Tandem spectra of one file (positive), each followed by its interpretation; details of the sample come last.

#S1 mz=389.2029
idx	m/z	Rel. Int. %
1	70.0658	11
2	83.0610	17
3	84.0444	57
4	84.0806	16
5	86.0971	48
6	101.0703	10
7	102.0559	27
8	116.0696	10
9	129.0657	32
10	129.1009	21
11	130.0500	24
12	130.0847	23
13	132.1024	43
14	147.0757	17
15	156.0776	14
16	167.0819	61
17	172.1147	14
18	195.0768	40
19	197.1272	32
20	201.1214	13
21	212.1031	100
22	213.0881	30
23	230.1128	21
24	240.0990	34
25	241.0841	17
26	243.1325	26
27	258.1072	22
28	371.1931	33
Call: Tentatively Glu-Gln-Leu, CC(C)CC(NC(=O)C(CCC(N)=O)NC(=O)C(N)CCC(=O)O)C(=O)O or a related isomer (C16H28N4O7, [M+H]+). Retention 2.6 min.
Chance of each structure for C16H28N4O7 [M+H]+: Glu-Gln-Leu, CC(C)CC(NC(=O)C(CCC(N)=O)NC(=O)C(N)CCC(=O)O)C(=O)O (0.19) | Gln-Glu-Ile, CCC(C)C(NC(=O)C(CCC(=O)O)NC(=O)C(N)CCC(N)=O)C(=O)O (0.06) | Gln-Glu-Leu, CC(C)CC(NC(=O)C(CCC(=O)O)NC(=O)C(N)CCC(N)=O)C(=O)O (0.05) | Glu-Gln-Ile, CCC(C)C(NC(=O)C(CCC(N)=O)NC(=O)C(N)CCC(=O)O)C(=O)O (0.04) | other (0.66)
Assigned peaks: 258.1072 = C10H16N3O5+ | 243.1325 = C11H19N2O4+ | 230.1128 = C9H16N3O4+ | 213.0881 = C12H11N3O+• | 201.1214 = C9H17N2O3+ | 197.1272 = C10H17N2O2+ | 147.0757 = C5H11N2O3+ | 130.0847 = C6H12NO2+ | 130.0500 = C5H8NO3+ | 129.1009 = C6H13N2O+ | 129.0657 = C5H9N2O2+ | 116.0696 = C5H10NO2+ | 101.0703 = C4H9N2O+ | 84.0806 = C5H10N+ | 84.0444 = C4H6NO+

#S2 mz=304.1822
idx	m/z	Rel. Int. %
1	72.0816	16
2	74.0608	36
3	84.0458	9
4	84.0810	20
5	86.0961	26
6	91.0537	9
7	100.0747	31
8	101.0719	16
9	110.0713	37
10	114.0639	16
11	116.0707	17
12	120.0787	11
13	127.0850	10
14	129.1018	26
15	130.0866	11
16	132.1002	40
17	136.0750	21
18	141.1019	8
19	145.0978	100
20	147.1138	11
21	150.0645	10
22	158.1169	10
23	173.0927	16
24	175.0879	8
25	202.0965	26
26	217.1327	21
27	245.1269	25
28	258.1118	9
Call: By mass alone: 91.0537 C7H7+, 86.0961 C5H12N+, 84.0810 C5H10N+. Commonly read as 86.0961 (leucine or isoleucine immonium), 84.0810 (lysine or pipecolate immonium), though other structures fit. Formula: undetermined. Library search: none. Retention 2.7 min.

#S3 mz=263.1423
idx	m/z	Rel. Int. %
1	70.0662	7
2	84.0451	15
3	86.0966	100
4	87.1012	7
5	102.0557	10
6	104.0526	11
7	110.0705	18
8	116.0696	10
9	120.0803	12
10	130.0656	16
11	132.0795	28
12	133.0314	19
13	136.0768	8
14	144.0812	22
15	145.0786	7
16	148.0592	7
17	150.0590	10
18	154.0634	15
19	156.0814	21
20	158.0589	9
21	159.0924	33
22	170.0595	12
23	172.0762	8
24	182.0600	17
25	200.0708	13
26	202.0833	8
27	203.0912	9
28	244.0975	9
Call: Ion formula probably C11H23N2O3S+. A better scan would help confirm this. Retention 2.7 min.

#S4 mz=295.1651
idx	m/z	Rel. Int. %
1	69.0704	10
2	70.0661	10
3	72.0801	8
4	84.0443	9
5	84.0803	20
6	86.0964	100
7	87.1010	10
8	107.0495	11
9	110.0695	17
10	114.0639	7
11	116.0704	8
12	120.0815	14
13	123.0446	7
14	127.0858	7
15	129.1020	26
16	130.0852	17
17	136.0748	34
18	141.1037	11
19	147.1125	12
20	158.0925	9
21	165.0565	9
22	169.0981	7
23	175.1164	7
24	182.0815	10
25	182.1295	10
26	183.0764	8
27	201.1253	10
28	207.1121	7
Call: Ion formula probably C15H23N2O4+. Class: Carboxylic acids and derivatives. Retention 2.7 min.
Chance of each structure for C15H22N2O4 [M+H]+: H-Leu-Tyr-OH, CC(C)CC(N)C(=O)NC(Cc1ccc(O)cc1)C(=O)O (0.16) | other (0.84)
Assigned peaks: 207.1121 = C11H15N2O2+ (loss of C4H8O2) | 201.1253 = C14H17O+ (loss of CH6N2O3) | 183.0764 = C8H11N2O3+ | 147.1125 = C6H15N2O2+ | 136.0748 = C8H10NO+ | 130.0852 = C6H12NO2+ | 129.1020 = C6H13N2O+ | 127.0858 = C6H11N2O+ | 116.0704 = C5H10NO2+ | 107.0495 = C7H7O+ | 86.0964 = C5H12N+ | 84.0803 = C5H10N+ | 84.0443 = C4H6NO+ | 72.0801 = C4H10N+ | 69.0704 = C5H9+

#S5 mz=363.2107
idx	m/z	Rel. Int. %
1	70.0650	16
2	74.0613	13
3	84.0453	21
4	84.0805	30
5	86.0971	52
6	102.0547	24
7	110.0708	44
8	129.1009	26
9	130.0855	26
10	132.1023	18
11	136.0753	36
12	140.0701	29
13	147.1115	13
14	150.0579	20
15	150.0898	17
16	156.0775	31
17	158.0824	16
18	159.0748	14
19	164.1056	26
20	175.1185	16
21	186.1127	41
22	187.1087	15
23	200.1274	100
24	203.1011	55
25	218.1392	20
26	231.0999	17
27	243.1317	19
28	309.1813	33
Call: Ion formula probably C16H31N2O7+. A better scan would help confirm this. Retention 2.7 min.
Chance of each structure for C16H30N2O7 [M+H]+: CC(C)C(NC(=O)C(NCC1(O)OCCC(O)C1O)C(C)C)C(=O)O (in silico) (0.11) | other (0.89)
Assigned peaks: 243.1317 = C11H19N2O4+ | 231.0999 = C14H15O3+ | 218.1392 = C13H18N2O+• | 203.1011 = C8H15N2O4+ | 200.1274 = C10H18NO3+ | 164.1056 = C10H14NO+ | 159.0748 = C6H11N2O3+ | 158.0824 = C10H10N2+• | 150.0898 = C9H12NO+ | 147.1115 = C6H15N2O2+ | 140.0701 = C7H10NO2+ | 136.0753 = C8H10NO+ | 130.0855 = C6H12NO2+ | 129.1009 = C6H13N2O+ | 102.0547 = C4H8NO2+ | 84.0805 = C5H10N+ | 70.0650 = C4H8N+

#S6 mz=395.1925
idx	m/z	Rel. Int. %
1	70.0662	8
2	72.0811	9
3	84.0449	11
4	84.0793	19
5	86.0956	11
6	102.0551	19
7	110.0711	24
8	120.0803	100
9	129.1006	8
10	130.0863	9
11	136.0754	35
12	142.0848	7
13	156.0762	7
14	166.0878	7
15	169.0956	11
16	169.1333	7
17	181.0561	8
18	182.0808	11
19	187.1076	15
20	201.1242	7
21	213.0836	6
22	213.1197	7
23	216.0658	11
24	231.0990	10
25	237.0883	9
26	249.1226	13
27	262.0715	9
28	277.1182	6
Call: By mass alone: 169.1333 C9H17N2O+, 136.0754 C8H10NO+, 130.0863 C6H12NO2+, 120.0803 C8H10N+, 102.0551 C4H8NO2+, 86.0956 C5H12N+, 84.0449 C4H6NO+, 72.0811 C4H10N+. Commonly read as 136.0754 (tyrosine immonium), 120.0803 (phenylalanine immonium), though other structures fit. Formula: undetermined. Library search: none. Retention 2.8 min.

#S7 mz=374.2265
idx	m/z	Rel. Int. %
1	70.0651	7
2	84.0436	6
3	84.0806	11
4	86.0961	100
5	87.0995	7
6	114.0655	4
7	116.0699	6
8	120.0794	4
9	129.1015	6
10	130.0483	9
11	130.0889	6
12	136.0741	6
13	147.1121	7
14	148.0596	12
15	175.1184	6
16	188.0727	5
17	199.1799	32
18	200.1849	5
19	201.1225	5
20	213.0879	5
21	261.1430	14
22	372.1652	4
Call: Tentatively Leu-Ile-Glu, CCC(C)C(NC(=O)C(N)CC(C)C)C(=O)NC(CCC(=O)O)C(=O)O or a related isomer (C17H31N3O6, [M+H]+). Retention 2.8 min.
Assigned peaks: 261.1430 = C11H21N2O5+ | 201.1225 = C9H17N2O3+ | 199.1799 = C11H23N2O+ | 148.0596 = C5H10NO4+ | 147.1121 = C6H15N2O2+ | 136.0741 = C8H10NO+ | 130.0483 = C5H8NO3+ | 129.1015 = C6H13N2O+ | 120.0794 = C8H10N+ | 116.0699 = C5H10NO2+ | 114.0655 = C4H8N3O+ | 86.0961 = C5H12N+ | 84.0806 = C5H10N+ | 84.0436 = C4H6NO+ | 70.0651 = C4H8N+

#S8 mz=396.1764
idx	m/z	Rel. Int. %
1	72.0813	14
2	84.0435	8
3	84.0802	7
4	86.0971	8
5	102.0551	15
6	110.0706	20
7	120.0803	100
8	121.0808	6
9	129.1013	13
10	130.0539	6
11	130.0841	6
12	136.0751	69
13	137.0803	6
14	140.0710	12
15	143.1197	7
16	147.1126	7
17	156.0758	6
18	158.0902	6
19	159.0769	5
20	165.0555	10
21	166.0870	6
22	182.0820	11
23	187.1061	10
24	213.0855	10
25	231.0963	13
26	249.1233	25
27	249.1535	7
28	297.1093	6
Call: Ion formula probably C18H26N3O7+. Retention 2.8 min.
Assigned peaks: 249.1233 = C13H17N2O3+ | 231.0963 = C9H15N2O5+ | 213.0855 = C9H13N2O4+ | 187.1061 = C8H15N2O3+ | 182.0820 = C12H10N2+• | 156.0758 = C6H10N3O2+ | 147.1126 = C6H15N2O2+ | 136.0751 = C8H10NO+ | 129.1013 = C6H13N2O+ | 120.0803 = C8H10N+ | 110.0706 = C5H8N3+ | 102.0551 = C4H8NO2+ | 84.0802 = C5H10N+ | 84.0435 = C4H6NO+ | 72.0813 = C4H10N+

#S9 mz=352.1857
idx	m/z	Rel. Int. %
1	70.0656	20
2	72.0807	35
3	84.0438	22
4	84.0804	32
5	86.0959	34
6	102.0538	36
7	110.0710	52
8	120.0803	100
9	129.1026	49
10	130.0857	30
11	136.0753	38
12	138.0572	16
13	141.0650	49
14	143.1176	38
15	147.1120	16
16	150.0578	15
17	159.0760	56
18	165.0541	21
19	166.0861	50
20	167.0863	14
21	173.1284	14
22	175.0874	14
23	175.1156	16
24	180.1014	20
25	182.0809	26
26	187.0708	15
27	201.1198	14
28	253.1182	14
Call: Ion formula probably C17H26N3O5+. A better scan would help confirm this. Retention 2.8 min.
Assigned peaks: 253.1182 = C12H17N2O4+ (loss of C5H9NO) | 187.0708 = C7H11N2O4+ | 182.0809 = C9H12NO3+ | 180.1014 = C10H14NO2+ | 173.1284 = C8H17N2O2+ | 166.0861 = C9H12NO2+ | 165.0541 = C9H9O3+ | 159.0760 = C6H11N2O3+ | 147.1120 = C6H15N2O2+ | 143.1176 = C7H15N2O+ | 141.0650 = C6H9N2O2+ | 136.0753 = C8H10NO+ | 130.0857 = C6H12NO2+ | 129.1026 = C6H13N2O+ | 120.0803 = C8H10N+ | 110.0710 = C5H8N3+ | 102.0538 = C4H8NO2+ | 86.0959 = C5H12N+ | 84.0804 = C5H10N+ | 84.0438 = C4H6NO+ | 72.0807 = C4H10N+ | 70.0656 = C4H8N+

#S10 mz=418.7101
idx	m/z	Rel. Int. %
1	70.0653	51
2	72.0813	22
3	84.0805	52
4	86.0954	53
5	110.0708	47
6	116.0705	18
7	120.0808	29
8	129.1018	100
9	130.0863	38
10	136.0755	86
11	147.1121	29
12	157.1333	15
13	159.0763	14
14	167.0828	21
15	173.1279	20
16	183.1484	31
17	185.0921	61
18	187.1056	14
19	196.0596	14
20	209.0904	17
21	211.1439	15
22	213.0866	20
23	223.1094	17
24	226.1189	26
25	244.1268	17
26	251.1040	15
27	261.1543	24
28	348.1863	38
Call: By mass alone: 157.1333 C8H17N2O+, 147.1121 C6H15N2O2+, 136.0755 C8H10NO+, 130.0863 C6H12NO2+, 129.1018 C6H13N2O+, 120.0808 C8H10N+, 116.0705 C5H10NO2+, 86.0954 C5H12N+, 84.0805 C5H10N+, 72.0813 C4H10N+, 70.0653 C4H8N+. Commonly read as 136.0755 (tyrosine immonium), 120.0808 (phenylalanine immonium), 86.0954 (leucine or isoleucine immonium), though other structures fit. Formula: undetermined. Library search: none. Retention 2.8 min.

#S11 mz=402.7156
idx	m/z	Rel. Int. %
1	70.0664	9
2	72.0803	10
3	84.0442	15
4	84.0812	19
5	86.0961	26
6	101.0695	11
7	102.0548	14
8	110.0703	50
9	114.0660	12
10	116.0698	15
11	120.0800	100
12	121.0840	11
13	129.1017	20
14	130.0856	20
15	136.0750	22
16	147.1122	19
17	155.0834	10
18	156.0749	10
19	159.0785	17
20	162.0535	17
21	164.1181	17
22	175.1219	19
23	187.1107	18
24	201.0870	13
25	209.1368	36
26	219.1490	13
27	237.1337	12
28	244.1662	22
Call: By mass alone: 147.1122 C6H15N2O2+, 120.0800 C8H10N+, 116.0698 C5H10NO2+, 110.0703 C5H8N3+, 102.0548 C4H8NO2+, 101.0695 C4H9N2O+, 86.0961 C5H12N+, 84.0812 C5H10N+, 84.0442 C4H6NO+, 72.0803 C4H10N+. Commonly read as 120.0800 (phenylalanine immonium), 110.0703 (histidine immonium), 86.0961 (leucine or isoleucine immonium), though other structures fit. Formula: undetermined. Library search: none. Retention 2.9 min.

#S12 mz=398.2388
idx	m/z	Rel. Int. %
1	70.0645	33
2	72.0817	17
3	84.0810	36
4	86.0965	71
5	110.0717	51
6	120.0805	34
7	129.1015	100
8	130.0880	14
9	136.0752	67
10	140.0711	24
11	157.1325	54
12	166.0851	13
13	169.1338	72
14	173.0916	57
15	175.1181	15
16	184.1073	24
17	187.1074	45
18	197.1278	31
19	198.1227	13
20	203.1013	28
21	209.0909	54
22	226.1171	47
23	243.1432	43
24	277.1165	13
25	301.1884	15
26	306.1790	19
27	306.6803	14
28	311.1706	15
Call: By mass alone: 136.0752 C8H10NO+, 120.0805 C8H10N+, 86.0965 C5H12N+, 84.0810 C5H10N+, 70.0645 C4H8N+. Commonly read as 136.0752 (tyrosine immonium), 120.0805 (phenylalanine immonium), 86.0965 (leucine or isoleucine immonium), though other structures fit. Formula: undetermined. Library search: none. Retention 2.9 min.

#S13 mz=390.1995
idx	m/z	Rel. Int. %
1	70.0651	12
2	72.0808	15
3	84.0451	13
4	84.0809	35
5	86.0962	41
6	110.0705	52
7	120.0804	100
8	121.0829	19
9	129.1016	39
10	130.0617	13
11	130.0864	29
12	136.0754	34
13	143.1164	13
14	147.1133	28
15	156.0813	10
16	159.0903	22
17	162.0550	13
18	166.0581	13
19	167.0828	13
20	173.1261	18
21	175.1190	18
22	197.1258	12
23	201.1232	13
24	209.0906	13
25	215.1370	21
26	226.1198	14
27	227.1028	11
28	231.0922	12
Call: By mass alone: 159.0903 C10H11N2+, 136.0754 C8H10NO+, 130.0864 C6H12NO2+, 120.0804 C8H10N+, 110.0705 C5H8N3+, 86.0962 C5H12N+, 84.0809 C5H10N+, 72.0808 C4H10N+, 70.0651 C4H8N+. Commonly read as 159.0903 (tryptophan immonium), 136.0754 (tyrosine immonium), 120.0804 (phenylalanine immonium), though other structures fit. Formula: undetermined. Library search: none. Retention 2.9 min.

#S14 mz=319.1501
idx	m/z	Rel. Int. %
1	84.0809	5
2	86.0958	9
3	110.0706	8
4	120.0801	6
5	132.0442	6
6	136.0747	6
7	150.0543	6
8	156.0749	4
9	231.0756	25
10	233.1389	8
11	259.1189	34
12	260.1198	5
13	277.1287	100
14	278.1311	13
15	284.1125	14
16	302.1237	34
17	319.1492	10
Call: Ion formula probably C14H19N6O3+. A better scan would help confirm this. Retention 2.9 min.
Assigned peaks: 319.1492 = C14H19N6O3+ precursor | 302.1237 = C14H16N5O3+ (loss of NH3) | 284.1125 = C14H14N5O2+ (loss of H2O + NH3) | 277.1287 = C13H17N4O3+ (loss of CH2N2) | 259.1189 = C13H15N4O2+ (loss of CH4N2O) | 233.1389 = C12H17N4O+ (loss of C2H2N2O2) | 231.0756 = C12H11N2O3+ (loss of C2H8N4) | 150.0543 = C8H8NO2+ | 136.0747 = C8H10NO+ | 132.0442 = C8H6NO+ | 120.0801 = C8H10N+ | 110.0706 = C5H8N3+ | 86.0958 = C5H12N+ | 84.0809 = C5H10N+

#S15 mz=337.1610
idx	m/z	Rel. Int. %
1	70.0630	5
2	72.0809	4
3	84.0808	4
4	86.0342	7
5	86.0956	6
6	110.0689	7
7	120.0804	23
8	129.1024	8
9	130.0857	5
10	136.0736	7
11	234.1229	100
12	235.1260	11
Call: Ion formula probably C14H21N6O4+. This ion alone may not settle the call. Retention 2.9 min.
Assigned peaks: 234.1229 = C12H16N3O2+ | 130.0857 = C6H12NO2+ | 129.1024 = C6H13N2O+ | 120.0804 = C8H10N+ | 86.0956 = C5H12N+ | 84.0808 = C5H10N+ | 72.0809 = C4H10N+

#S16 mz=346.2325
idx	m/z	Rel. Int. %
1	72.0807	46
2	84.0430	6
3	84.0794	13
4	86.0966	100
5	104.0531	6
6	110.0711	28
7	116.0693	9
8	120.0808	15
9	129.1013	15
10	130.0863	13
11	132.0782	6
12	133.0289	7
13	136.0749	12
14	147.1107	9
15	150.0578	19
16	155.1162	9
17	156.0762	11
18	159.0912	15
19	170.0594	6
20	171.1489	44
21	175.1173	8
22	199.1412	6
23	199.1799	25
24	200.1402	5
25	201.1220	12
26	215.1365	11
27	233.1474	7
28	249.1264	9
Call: Likely formula C16H31N3O5 ([M+H]+, ion C16H32N3O5+). Retention 3.0 min.
Assigned peaks: 233.1474 = C10H21N2O4+ | 201.1220 = C9H17N2O3+ | 199.1799 = C11H23N2O+ | 171.1489 = C9H19N2O+ | 170.0594 = C11H8NO+ | 159.0912 = C10H11N2+ | 156.0762 = C6H10N3O2+ | 155.1162 = C8H15N2O+ | 136.0749 = C8H10NO+ | 130.0863 = C6H12NO2+ | 129.1013 = C6H13N2O+ | 120.0808 = C8H10N+ | 116.0693 = C5H10NO2+ | 110.0711 = C5H8N3+ | 86.0966 = C5H12N+ | 84.0794 = C5H10N+ | 84.0430 = C4H6NO+ | 72.0807 = C4H10N+

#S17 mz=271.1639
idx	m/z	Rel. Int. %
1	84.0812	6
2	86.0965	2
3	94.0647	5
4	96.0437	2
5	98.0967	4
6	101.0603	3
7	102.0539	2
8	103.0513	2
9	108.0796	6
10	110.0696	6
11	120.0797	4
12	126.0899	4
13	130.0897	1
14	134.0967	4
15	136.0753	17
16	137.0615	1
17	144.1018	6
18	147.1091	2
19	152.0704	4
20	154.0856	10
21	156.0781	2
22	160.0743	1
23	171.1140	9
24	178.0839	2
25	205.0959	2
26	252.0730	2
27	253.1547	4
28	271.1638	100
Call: Likely formula C13H22N2O4 ([M+H]+, ion C13H23N2O4+). A better scan would help confirm this. Retention 3.0 min.
Assigned peaks: 271.1638 = C13H23N2O4+ precursor | 253.1547 = C13H21N2O3+ (loss of H2O) | 205.0959 = C11H13N2O2+ (loss of C2H10O2) | 160.0743 = C10H10NO+ | 154.0856 = C8H12NO2+ | 152.0704 = C8H10NO2+ | 144.1018 = C7H14NO2+ | 136.0753 = C8H10NO+ | 134.0967 = C9H12N+ | 126.0899 = C7H12NO+ | 120.0797 = C8H10N+ | 108.0796 = C7H10N+ | 102.0539 = C4H8NO2+ | 98.0967 = C6H12N+ | 96.0437 = C5H6NO+ | 94.0647 = C6H8N+ | 86.0965 = C5H12N+ | 84.0812 = C5H10N+

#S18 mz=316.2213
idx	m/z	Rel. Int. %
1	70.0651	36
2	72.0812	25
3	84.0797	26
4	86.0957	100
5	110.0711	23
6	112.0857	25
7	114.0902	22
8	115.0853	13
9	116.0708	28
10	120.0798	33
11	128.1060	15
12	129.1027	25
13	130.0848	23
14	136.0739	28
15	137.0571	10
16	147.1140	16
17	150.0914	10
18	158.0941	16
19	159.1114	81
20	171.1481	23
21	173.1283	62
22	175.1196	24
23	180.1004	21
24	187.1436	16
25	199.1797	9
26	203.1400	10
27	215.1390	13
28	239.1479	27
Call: Likely formula C15H29N3O4 ([M+H]+, ion C15H30N3O4+). Retention 3.0 min.
Assigned peaks: 215.1390 = C10H19N2O3+ | 199.1797 = C11H23N2O+ | 187.1436 = C9H19N2O2+ | 173.1283 = C8H17N2O2+ | 171.1481 = C9H19N2O+ | 159.1114 = C7H15N2O2+ | 150.0914 = C9H12NO+ | 130.0848 = C6H12NO2+ | 128.1060 = C7H14NO+ | 120.0798 = C8H10N+ | 116.0708 = C5H10NO2+ | 115.0853 = C5H11N2O+ | 114.0902 = C6H12NO+ | 112.0857 = C5H10N3+ | 110.0711 = C5H8N3+ | 86.0957 = C5H12N+ | 84.0797 = C5H10N+ | 72.0812 = C4H10N+ | 70.0651 = C4H8N+

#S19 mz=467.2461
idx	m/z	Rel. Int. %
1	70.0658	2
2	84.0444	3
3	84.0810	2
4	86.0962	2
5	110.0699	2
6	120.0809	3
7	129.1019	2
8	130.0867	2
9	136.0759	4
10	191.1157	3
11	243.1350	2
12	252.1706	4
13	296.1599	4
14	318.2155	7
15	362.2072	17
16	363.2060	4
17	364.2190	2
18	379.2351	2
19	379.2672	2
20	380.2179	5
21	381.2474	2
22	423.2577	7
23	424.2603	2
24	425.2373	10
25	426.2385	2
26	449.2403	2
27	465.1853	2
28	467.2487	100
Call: Ion formula probably C22H35N4O7+. Retention 3.0 min.
Chance of each structure for C22H34N4O7 [M+H]+: CC(=O)NC(CCCCN=c1ccn(CCCCC(NC(C)=O)C(=O)O)c(C)c1O)C(=O)O (0.23) | other (0.77)
Assigned peaks: 467.2487 = C22H35N4O7+ precursor | 425.2373 = C20H33N4O6+ (loss of C2H2O) | 423.2577 = C21H35N4O5+ (loss of CO2) | 381.2474 = C19H33N4O4+ (loss of C3H2O3) | 379.2672 = C20H35N4O3+ (loss of C2O4) | 379.2351 = C21H33NO5+• | 318.2155 = C18H28N3O2+ | 296.1599 = C14H22N3O4+ | 136.0759 = C8H10NO+ | 129.1019 = C6H13N2O+ | 120.0809 = C8H10N+ | 110.0699 = C5H8N3+ | 86.0962 = C5H12N+ | 84.0810 = C5H10N+ | 84.0444 = C4H6NO+ | 70.0658 = C4H8N+

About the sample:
Source: Mus musculus
MS platform: maXis
Preparation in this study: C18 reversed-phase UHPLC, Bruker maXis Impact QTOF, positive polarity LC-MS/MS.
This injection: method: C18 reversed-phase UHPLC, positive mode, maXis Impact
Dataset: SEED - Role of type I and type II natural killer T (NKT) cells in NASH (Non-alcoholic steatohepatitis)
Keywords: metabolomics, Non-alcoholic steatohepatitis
